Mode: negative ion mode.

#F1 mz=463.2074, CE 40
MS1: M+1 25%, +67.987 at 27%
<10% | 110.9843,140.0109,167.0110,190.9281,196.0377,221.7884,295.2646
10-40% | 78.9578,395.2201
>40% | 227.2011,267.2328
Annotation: C19H37NaO9P-; most likely C18H37O7P as [M-H+HCOONa]-. No structure assigned. Another ion of the same compound would help confirm this. RT 11.0 min.
Peak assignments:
  78.9578 O3P-
  227.2011 C14H27O2-
  267.2328 C17H31O2-
  395.2201 C18H36O7P- loss of CHNaO2

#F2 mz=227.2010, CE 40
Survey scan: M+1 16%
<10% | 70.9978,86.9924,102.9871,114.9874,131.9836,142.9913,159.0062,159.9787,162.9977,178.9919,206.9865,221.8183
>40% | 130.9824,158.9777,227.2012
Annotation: Composition C14H27O2-; not identified further. Possibly formed in the source. Much of the strong signal is not assigned to this ion. RT 11.0 min.

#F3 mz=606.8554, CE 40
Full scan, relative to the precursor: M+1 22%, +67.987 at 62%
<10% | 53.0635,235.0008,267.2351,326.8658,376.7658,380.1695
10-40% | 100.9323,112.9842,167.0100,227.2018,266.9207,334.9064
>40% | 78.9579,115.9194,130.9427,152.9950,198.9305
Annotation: Likely inorganic or metal-containing ion. RT 11.0 min.

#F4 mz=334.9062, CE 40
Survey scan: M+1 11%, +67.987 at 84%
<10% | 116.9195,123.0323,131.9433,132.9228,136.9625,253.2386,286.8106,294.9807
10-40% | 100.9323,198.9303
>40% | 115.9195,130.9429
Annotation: Likely inorganic or metal-containing ion. RT 11.0 min.

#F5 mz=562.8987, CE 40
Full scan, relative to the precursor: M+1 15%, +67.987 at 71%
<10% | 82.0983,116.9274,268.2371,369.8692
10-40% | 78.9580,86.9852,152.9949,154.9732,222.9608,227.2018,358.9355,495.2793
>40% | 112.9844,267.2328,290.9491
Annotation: Likely inorganic or metal-containing ion. RT 11.0 min.

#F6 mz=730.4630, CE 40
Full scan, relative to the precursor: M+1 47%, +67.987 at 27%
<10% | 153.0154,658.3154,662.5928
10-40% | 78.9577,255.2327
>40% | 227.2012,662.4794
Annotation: Probably PE 30:0, C35H70NO8P, as [M-H+HCOONa]-. Another ion of the same compound would help confirm this. RT 11.0 min.
Peak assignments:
  78.9577 O3P-
  153.0154 C5H6NaO4-
  227.2012 C14H27O2-
  255.2327 C16H31O2-

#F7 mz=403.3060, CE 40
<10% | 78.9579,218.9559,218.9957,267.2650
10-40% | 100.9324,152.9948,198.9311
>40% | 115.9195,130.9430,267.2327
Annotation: A weak lead: MG 18:0, C21H42O4, [M+HCOO]-. Much of the strong signal is not assigned to this ion. The spectrum may be mixed. RT 11.0 min.

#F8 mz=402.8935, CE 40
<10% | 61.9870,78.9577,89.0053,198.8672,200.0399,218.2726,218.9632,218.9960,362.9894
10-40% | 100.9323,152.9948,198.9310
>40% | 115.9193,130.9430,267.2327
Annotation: Likely inorganic or metal-containing ion. The spectrum may be mixed. RT 11.0 min.

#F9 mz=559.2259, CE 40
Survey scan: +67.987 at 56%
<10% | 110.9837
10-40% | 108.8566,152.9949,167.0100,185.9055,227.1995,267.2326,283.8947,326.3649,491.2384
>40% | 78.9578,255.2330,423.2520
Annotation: Ranked ion formulas (unconfirmed): C33H36O6P- (score 0.11, explains 79%). RT 11.0 min.

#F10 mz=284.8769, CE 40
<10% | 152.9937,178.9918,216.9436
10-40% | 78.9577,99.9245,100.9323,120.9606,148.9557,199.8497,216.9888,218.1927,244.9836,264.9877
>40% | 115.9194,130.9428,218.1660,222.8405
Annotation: Likely inorganic or metal-containing ion. RT 11.0 min.

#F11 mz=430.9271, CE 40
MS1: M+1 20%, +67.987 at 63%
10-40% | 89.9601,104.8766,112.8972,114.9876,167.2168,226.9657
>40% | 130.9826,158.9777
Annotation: Likely inorganic or metal-containing ion. RT 11.0 min.

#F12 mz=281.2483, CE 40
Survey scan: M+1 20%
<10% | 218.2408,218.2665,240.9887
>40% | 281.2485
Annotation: Composition C18H33O2-; not identified further. A better scan would help confirm this. RT 11.0 min.

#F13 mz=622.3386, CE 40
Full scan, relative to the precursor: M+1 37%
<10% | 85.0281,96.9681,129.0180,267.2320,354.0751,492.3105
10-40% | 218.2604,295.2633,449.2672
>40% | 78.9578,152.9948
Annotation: C29H53NO11P-; most likely C29H54NO11P as [M-H]-. No structure assigned. Likely class: Glycerophospholipids. RT 11.0 min.
Peak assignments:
  78.9578 O3P-
  85.0281 C4H5O2-
  96.9681 H2O4P-
  129.0180 C5H5O4-
  152.9948 C3H6O5P-
  267.2320 C17H31O2-
  295.2633 C19H35O2-
  449.2672 C22H42O7P-

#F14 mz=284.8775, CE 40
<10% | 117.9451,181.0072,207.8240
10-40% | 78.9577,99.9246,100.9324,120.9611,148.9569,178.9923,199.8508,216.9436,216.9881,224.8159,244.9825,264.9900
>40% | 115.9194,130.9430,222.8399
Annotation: Likely inorganic or metal-containing ion. RT 11.0 min.

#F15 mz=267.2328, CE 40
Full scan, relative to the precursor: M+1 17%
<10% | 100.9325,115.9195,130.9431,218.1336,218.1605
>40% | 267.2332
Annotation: Composition C17H31O2-; not identified further. Possibly formed in the source. RT 11.0 min.

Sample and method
Organism or sample type: Edwardsiella tarda
Instrument: Agilent 6470A
Sample: time: 5 h; strain: ATCC 15947; treatment: control (no arginine); medium: M9 minimal medium; material: Bacterial cells; chromatography: Normal phase; Agilent ZORBAX Eclipse Plus C18 (100 x 2.1 mm, 3.5 µm)
Dataset: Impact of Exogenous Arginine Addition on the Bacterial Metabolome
